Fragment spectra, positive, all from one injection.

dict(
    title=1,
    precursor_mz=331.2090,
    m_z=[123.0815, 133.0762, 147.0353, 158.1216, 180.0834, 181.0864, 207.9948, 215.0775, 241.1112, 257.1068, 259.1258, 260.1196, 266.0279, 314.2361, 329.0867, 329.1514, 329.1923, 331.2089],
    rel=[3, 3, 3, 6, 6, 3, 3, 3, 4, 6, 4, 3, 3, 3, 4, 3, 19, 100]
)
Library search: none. No formula scored well. By mass alone: 133.0762 C8H9N2+. Retention 3.5 min.

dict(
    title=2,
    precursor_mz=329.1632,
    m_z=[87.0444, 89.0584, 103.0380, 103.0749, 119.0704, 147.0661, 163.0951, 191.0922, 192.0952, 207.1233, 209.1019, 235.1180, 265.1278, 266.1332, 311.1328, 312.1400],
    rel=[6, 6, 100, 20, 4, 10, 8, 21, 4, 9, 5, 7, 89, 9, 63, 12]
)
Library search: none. No formula scored well. By mass alone: 103.0749 C5H11O2+. Retention 2.5 min.

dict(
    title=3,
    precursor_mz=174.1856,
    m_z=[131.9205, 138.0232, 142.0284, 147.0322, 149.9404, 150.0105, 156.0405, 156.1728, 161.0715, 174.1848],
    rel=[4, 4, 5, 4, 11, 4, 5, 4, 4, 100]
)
Best ion formula, uncertain: C10H24NO+. This scan alone may not settle the call. Retention 3.5 min.

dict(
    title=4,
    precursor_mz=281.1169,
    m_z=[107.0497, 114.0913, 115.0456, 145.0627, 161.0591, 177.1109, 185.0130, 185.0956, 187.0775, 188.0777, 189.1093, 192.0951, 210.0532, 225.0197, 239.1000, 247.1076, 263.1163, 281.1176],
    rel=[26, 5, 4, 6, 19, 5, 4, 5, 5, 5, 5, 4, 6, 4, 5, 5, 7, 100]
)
The ion is C18H17O3+. Retention 3.3 min.

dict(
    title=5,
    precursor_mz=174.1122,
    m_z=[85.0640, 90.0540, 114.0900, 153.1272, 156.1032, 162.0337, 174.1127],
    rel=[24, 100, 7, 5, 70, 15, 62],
    annotation=["C5H9O+ (loss of C3H7NO2)", "C3H8NO2+ (loss of C5H8O)", "", "", "", "", "C8H16NO3+ precursor"]
)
Best ion formula, uncertain: C8H16NO3+. This scan alone may not settle the call. Estimated probability 0.64. Retention 2.3 min.
Structure candidates for C8H15NO3 [M+H]+, most likely first: swainsonine, OC1CN2CCCC(O)C2C1O, p=0.27; 1-(hydroxymethyl)-2,3,5,6,7,8-hexahydropyrrolizine-1,2-diol, OCC1(O)C(O)CN2CCCC21, p=0.03; 1,2,3,5,6,7,8,8a-octahydroindolizine-1,7,8-triol, OC1CCN2CCC(O)C2C1O, p=0.03; something else, p=0.67

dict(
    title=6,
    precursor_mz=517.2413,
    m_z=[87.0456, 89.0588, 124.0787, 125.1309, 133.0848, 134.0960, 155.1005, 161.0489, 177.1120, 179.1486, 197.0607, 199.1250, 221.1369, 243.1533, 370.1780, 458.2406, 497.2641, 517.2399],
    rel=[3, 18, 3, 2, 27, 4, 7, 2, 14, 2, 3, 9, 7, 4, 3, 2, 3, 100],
    annotation=["", "C4H9O2+", "", "", "C6H13O3+", "", "", "", "C8H17O4+", "", "", "", "C10H21O5+", "", "", "", "", "C26H38NaO9+ precursor"]
)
Best ion formula, uncertain: C26H38NaO9+. Estimated probability 0.64. Retention 3.7 min.

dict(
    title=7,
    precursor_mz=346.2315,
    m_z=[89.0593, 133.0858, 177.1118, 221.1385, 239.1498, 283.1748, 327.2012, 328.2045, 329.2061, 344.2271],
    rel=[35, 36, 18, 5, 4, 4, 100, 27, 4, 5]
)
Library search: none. No formula scored well. By mass alone: 133.0858 C6H13O3+, 89.0593 C4H9O2+. Possible markers: 133.0858 (polyethylene glycol unit), 89.0593 (polyethylene glycol unit). Retention 2.5 min.

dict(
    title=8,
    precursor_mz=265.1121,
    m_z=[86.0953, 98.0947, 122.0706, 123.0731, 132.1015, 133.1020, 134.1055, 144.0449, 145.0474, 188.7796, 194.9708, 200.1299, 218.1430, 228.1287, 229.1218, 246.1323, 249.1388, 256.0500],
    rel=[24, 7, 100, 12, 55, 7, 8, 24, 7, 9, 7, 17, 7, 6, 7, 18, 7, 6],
    annotation=["C5H12N+ (loss of C7H5N3OS)", "", "C6H8N3+ (loss of C6H9NOS)", "", "", "", "", "C9H6NO+ (loss of C3H11N3S)", "", "", "", "", "", "", "", "", "", ""]
)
Best ion formula, uncertain: C12H17N4OS+. Class: Diazines. Estimated probability 0.88. Retention 0.5 min.

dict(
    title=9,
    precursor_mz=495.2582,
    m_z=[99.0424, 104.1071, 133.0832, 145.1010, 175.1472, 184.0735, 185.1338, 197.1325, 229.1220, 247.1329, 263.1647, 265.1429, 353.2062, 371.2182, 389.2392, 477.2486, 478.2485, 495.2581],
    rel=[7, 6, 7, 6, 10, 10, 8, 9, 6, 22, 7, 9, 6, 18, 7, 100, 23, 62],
    annotation=["", "", "", "C11H13+", "C13H19+", "", "", "C15H17+", "C15H17O2+", "C15H19O3+", "", "C15H21O4+", "", "", "", "C26H37O8+ (loss of H2O)", "", "C26H39O9+ precursor"]
)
Ion C26H39O9+, likely [M+H]+ of C26H38O9; structure open. This scan alone may not settle the call. Estimated probability 0.73. Retention 3.6 min.

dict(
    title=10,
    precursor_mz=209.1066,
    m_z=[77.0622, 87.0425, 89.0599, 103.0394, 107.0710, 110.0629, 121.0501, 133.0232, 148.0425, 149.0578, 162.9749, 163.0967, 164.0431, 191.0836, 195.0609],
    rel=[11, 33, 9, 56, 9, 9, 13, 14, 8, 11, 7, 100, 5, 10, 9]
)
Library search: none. No formula scored well. By mass alone: 89.0599 C4H9O2+. Retention 1.8 min.

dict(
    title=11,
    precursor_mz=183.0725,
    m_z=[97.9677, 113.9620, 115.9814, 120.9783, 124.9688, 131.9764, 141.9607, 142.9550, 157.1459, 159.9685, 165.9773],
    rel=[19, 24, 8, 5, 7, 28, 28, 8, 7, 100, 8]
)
Reads as inorganic or metal-containing ion. Estimated probability 0.80. Retention 1.4 min.

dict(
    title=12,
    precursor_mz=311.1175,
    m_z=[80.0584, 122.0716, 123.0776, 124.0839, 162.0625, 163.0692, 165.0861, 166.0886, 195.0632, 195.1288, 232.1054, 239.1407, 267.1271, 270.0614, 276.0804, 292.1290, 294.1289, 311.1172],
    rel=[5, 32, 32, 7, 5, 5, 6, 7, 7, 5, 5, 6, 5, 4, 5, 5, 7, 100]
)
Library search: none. No formula scored well. Losses from the precursor: H2O + NH3 to 276.0804, CO2 to 267.1271. Retention 2.2 min.

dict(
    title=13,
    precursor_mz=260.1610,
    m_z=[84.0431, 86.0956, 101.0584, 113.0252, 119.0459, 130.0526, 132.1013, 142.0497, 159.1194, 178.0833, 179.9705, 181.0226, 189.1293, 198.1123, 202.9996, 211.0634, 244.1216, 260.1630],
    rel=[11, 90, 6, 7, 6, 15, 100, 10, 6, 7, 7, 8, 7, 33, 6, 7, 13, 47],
    annotation=["", "C5H12N+ (loss of C6H10N2O4)", "", "", "", "C8H6N2+•", "C6H14NO2+ (loss of C5H8N2O2)", "C6H8NO3+ (loss of C5H14N2O)", "", "", "", "", "", "C10H16NO3+ (loss of CH6N2O)", "", "", "", ""]
)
Best ion formula, uncertain: C11H22N3O4+. Class: Carboxylic acids and derivatives. Estimated probability 0.55. Retention 2.2 min.

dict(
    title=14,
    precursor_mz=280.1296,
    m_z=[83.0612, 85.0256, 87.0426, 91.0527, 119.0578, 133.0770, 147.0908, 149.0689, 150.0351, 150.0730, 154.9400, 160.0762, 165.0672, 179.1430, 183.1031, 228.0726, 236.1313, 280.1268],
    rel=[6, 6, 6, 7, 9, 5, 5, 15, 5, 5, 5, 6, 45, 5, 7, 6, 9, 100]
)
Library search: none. No formula scored well. By mass alone: 147.0908 C9H11N2+. Retention 2.5 min.

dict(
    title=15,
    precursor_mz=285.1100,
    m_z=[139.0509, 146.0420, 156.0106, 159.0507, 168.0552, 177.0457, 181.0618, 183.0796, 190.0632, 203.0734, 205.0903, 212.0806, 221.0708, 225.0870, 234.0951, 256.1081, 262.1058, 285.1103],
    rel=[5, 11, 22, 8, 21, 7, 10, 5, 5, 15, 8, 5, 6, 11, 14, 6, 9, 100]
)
Best ion formula, uncertain: C15H18NaO4+. This scan alone may not settle the call. Retention 3.0 min.

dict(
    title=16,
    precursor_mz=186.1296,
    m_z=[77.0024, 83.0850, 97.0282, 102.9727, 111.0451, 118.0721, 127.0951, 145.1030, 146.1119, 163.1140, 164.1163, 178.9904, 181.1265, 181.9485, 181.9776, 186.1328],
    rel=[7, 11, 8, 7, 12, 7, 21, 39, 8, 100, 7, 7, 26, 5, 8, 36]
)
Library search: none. No formula scored well. By mass alone: 83.0850 C6H11+. Retention 4.1 min.

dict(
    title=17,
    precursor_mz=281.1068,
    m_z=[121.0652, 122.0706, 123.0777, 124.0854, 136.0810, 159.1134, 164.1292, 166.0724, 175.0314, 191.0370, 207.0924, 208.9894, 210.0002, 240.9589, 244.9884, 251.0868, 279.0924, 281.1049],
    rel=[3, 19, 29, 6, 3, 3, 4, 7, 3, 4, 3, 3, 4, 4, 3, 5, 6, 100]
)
Best ion formula, uncertain: C12H17N4O2S+. Retention 2.0 min.

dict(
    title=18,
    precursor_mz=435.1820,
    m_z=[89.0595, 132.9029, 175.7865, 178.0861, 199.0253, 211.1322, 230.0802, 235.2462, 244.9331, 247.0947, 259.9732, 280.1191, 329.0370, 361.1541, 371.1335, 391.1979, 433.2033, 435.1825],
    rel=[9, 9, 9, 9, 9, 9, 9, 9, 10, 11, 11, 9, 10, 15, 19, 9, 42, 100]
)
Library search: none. No formula scored well. By mass alone: 89.0595 C4H9O2+. Possible markers: 89.0595 (polyethylene glycol unit). Retention 2.6 min.

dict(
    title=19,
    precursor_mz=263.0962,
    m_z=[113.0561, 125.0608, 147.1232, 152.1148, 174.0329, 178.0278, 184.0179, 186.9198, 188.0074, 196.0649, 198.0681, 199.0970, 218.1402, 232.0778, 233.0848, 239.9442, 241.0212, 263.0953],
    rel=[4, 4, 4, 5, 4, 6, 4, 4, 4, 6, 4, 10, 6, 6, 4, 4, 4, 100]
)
Thiochrome, CC1=C(CCO)SC2=Nc3nc(C)ncc3CN21; C12H14N4OS, [M+H]+. No standard was run. Retention 1.9 min.

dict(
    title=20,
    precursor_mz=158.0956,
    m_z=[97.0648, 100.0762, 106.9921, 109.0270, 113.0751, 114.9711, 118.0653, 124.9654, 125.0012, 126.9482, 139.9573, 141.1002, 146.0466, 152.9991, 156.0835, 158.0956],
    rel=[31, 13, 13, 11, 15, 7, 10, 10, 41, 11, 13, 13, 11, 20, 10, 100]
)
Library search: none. No formula scored well. By mass alone: 118.0653 C8H8N+, 97.0648 C6H9O+. Retention 2.5 min.

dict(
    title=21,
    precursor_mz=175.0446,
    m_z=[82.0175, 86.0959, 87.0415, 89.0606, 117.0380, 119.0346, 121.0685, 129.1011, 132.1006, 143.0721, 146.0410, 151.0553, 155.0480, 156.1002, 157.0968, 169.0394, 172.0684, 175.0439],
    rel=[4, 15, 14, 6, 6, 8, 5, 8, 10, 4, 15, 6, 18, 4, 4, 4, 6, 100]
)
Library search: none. No formula scored well. Retention 2.5 min.

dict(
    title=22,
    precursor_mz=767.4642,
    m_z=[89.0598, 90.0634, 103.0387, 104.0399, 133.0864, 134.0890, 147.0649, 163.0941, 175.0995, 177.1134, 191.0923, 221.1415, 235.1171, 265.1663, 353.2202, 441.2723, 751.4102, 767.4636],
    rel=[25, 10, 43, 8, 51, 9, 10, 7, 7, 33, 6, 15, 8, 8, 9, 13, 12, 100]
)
Best ion formula, uncertain: C34H71O18+. This scan alone may not settle the call. Retention 3.4 min.

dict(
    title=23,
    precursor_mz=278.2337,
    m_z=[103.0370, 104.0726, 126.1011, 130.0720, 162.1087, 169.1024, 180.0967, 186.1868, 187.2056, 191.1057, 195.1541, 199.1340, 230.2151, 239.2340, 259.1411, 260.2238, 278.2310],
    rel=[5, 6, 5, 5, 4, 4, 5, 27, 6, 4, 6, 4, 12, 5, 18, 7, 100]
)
Best ion formula, uncertain: C14H32NO4+. This scan alone may not settle the call. Retention 3.8 min.

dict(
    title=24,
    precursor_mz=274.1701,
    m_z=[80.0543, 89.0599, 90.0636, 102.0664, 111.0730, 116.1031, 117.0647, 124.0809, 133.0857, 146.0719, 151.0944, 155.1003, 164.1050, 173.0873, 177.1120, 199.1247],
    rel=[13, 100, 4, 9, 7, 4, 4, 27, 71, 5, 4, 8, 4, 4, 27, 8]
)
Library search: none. No formula scored well. By mass alone: 102.0664 C3H8N3O+. Retention 3.1 min.

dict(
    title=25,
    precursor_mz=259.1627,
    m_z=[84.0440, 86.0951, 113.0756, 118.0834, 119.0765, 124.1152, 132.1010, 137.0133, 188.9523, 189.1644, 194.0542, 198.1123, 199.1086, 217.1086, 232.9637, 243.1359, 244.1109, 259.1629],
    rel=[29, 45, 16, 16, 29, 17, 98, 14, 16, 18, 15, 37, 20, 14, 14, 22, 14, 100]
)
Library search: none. No formula scored well. Retention 2.1 min.

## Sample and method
Species: Homo sapiens
Mass spectrometer: maXis
Preparation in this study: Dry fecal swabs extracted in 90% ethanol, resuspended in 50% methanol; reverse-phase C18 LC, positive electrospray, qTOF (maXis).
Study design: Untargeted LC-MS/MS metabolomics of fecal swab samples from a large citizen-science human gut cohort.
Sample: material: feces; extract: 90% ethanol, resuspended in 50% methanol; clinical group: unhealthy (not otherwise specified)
Data set: AmericanGut3K dataset
Tags: Fecal
